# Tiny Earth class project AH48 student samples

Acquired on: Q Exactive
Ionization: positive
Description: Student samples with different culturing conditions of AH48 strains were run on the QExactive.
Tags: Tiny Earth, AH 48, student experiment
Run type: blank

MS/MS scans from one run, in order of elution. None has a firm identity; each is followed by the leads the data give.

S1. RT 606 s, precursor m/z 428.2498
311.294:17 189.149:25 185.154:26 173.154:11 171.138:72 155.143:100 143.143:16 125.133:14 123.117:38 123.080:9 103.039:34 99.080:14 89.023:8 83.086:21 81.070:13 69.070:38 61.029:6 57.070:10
Tentative composition C18H38NO10+. The call may need more than this one scan. (p = 0.60).
Annotated peaks: 189.149 C10H21O3+ | 185.154 C11H21O2+ | 173.154 C10H21O2+ | 171.138 C10H19O2+ | 155.143 C10H19O+ | 143.143 C9H19O+ | 125.133 C9H17+ | 123.117 C9H15+ | 123.080 C8H11O+ | 103.039 C4H7O3+ | 99.080 C6H11O+ | 89.023 C3H5O3+ | 83.086 C6H11+ | 81.070 C6H9+ | 69.070 C5H9+ | 61.029 C2H5O2+ | 57.070 C4H9+

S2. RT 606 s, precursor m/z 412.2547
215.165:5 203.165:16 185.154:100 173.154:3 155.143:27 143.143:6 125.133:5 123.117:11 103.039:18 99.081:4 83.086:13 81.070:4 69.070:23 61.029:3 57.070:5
Ion C18H38NO9+, likely [M+NH4]+ of C18H34O9; structure open. A better scan would help confirm this. (p = 0.89).
Annotated peaks: 215.165 C12H23O3+ | 203.165 C11H23O3+ | 185.154 C11H21O2+ | 155.143 C10H19O+ | 143.143 C9H19O+ | 125.133 C9H17+ | 123.117 C9H15+ | 103.039 C4H7O3+ | 83.086 C6H11+ | 69.070 C5H9+ | 57.070 C4H9+

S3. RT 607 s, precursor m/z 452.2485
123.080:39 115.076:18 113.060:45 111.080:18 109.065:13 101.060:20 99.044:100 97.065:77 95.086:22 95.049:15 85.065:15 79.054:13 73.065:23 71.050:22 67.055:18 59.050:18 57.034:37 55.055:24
Small ions: 95.086 C7H11+, 79.054 C6H7+, 67.055 C5H7+, 59.050 C3H7O+, 57.034 C3H5O+, 55.055 C4H7+. Tentative formulas, best first: C20H38NO10+ (100% of fragment height). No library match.
